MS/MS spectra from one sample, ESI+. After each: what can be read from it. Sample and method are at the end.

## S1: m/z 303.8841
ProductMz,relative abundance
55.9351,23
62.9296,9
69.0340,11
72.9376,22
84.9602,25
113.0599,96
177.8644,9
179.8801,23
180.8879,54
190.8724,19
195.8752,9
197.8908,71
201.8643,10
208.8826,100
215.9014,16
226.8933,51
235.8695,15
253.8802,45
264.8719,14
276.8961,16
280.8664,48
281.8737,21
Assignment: Likely inorganic or metal-containing ion. (p = 0.65). Observed at 0.4 min.

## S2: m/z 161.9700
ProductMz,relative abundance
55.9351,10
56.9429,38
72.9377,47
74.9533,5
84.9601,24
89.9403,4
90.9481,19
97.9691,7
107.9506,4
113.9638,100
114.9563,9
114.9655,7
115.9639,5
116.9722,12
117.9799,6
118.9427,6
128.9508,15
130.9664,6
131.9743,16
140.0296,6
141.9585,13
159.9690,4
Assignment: Likely inorganic or metal-containing ion. (p = 0.80). Observed at 0.5 min.

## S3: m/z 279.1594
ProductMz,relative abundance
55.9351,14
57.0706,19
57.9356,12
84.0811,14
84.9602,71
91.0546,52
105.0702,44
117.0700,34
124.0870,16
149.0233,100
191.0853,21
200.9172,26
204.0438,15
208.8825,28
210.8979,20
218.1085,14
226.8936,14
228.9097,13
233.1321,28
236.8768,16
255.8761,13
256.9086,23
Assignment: Fragments with one fitting formula: 117.0700 C9H9+, 105.0702 C8H9+, 91.0546 C7H7+. Commonly read as 91.0546 (benzyl or tropylium), though other structures fit. Formula: undetermined. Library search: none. Observed at 0.4 min.

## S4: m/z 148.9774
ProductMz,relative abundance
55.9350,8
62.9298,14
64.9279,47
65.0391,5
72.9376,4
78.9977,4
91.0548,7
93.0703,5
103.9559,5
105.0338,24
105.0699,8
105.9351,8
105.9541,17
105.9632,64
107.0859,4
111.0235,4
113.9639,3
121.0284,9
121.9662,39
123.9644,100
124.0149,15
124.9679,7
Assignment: Likely inorganic or metal-containing ion. (p = 0.80). Observed at 0.5 min.

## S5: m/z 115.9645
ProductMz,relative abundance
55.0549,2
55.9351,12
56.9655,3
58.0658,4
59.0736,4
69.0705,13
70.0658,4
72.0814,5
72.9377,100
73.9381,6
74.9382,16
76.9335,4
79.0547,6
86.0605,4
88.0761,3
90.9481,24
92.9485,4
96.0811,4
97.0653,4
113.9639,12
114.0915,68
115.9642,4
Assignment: Formula: undetermined. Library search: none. Observed at 0.5 min.

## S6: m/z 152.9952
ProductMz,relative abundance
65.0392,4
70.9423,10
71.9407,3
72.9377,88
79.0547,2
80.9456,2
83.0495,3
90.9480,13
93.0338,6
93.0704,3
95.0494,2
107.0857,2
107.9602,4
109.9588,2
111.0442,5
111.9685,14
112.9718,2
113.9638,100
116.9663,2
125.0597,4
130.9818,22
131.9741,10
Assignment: Likely inorganic or metal-containing ion. (p = 0.80). Observed at 0.5 min.

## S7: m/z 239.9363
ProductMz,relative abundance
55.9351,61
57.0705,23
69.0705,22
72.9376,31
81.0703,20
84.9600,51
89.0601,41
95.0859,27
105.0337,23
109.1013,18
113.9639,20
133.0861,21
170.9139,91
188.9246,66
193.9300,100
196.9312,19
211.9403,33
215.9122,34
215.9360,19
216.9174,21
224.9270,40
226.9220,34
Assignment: Likely inorganic or metal-containing ion. (p = 0.80). Observed at 0.4 min.

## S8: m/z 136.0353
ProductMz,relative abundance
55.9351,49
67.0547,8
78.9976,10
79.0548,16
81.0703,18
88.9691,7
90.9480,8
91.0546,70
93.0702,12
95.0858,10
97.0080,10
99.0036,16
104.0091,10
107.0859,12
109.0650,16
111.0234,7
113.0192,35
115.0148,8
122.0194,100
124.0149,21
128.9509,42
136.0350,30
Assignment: Precursor loses CH4O to 104.0091. Fragments with one fitting formula: 91.0546 C7H7+. Commonly read as 91.0546 (benzyl or tropylium), though other structures fit. Formula: undetermined. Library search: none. Observed at 0.4 min.

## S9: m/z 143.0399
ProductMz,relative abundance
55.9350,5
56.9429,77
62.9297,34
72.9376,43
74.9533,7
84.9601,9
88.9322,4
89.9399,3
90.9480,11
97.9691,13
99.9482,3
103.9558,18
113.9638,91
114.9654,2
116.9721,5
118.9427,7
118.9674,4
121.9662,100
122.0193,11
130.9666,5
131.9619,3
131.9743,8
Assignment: Likely inorganic or metal-containing ion. (p = 0.80). Observed at 0.5 min.

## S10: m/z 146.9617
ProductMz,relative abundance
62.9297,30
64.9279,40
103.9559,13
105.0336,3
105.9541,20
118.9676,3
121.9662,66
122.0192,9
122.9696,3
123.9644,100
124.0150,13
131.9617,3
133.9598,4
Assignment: Likely inorganic or metal-containing ion. (p = 0.80). Observed at 0.6 min.

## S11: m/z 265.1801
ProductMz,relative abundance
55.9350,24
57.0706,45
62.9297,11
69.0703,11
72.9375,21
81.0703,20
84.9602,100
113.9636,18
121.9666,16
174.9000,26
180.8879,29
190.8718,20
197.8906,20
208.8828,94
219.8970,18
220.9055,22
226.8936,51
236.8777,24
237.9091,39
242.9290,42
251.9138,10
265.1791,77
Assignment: Likely inorganic or metal-containing ion. (p = 0.80). Observed at 0.4 min.

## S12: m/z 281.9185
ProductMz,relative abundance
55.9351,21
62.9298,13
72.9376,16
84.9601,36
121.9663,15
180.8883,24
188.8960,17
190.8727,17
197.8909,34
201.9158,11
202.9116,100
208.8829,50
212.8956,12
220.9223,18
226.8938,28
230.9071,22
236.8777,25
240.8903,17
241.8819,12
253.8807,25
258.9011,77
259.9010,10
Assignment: Likely inorganic or metal-containing ion. (p = 0.80). Observed at 0.4 min.

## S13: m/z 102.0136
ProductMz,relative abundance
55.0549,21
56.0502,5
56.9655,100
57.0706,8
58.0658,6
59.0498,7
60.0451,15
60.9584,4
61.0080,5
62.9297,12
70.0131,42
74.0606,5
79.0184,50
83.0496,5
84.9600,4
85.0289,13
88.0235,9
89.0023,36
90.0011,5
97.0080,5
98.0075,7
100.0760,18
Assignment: Formula: undetermined. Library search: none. Observed at 0.6 min.

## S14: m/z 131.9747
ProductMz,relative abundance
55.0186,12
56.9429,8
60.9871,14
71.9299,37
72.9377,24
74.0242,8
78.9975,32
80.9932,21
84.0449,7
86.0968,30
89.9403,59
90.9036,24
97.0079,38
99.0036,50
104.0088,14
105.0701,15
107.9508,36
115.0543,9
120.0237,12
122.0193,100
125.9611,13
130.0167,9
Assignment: Formula: undetermined. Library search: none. Observed at 0.5 min.

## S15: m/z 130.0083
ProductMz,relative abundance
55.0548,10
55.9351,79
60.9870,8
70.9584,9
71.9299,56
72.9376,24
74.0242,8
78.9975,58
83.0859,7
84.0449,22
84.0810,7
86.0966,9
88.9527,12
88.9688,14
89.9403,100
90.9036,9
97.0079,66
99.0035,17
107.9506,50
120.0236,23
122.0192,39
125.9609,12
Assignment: Formula: undetermined. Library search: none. Observed at 0.5 min.

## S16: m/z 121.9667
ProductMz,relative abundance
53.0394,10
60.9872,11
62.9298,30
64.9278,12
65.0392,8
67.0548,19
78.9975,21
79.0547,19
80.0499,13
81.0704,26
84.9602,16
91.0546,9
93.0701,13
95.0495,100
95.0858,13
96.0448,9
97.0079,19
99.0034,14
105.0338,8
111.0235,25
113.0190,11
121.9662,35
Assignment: Formula: undetermined. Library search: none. Observed at 0.4 min.

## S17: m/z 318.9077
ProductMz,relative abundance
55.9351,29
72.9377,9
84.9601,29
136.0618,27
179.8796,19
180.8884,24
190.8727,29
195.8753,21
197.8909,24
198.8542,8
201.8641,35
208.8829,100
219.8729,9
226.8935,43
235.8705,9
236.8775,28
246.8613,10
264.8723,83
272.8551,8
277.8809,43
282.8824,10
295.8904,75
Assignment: Likely inorganic or metal-containing ion. (p = 0.65). Observed at 0.4 min.

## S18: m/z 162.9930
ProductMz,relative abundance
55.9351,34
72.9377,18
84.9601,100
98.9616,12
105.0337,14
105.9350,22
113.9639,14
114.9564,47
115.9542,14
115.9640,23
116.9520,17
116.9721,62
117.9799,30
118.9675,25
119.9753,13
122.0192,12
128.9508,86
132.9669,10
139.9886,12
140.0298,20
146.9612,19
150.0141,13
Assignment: Likely inorganic or metal-containing ion. (p = 0.80). Observed at 0.5 min.

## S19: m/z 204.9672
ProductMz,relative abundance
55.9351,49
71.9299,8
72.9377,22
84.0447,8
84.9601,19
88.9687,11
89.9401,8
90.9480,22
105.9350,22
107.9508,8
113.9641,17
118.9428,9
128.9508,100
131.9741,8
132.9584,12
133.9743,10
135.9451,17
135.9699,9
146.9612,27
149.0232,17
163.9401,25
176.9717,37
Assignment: Likely inorganic or metal-containing ion. (p = 0.80). Observed at 0.5 min.

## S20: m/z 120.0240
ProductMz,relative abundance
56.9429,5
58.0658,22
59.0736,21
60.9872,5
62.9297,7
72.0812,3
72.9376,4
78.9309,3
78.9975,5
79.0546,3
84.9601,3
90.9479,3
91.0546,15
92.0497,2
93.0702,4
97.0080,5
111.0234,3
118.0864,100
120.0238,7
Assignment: Formula: undetermined. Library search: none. Observed at 0.5 min.

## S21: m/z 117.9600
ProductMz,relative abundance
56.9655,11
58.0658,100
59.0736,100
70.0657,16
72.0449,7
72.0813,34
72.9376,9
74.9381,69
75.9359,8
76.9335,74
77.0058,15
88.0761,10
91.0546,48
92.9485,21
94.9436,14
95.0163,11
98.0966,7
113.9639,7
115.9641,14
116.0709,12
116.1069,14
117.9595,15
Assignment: Formula: undetermined. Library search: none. Observed at 0.6 min.

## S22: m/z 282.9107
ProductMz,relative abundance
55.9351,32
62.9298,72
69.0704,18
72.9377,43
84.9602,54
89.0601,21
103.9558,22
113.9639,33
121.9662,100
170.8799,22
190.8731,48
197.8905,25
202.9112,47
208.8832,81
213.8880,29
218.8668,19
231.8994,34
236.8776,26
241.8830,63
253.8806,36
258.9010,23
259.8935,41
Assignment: Likely inorganic or metal-containing ion. (p = 0.80). Observed at 0.6 min.

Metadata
MS platform: Q Exactive Plus
Study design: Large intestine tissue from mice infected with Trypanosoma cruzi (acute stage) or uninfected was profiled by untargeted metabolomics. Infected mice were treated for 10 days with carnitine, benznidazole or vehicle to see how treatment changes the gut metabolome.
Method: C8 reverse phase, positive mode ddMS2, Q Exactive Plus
Run type: blank
Data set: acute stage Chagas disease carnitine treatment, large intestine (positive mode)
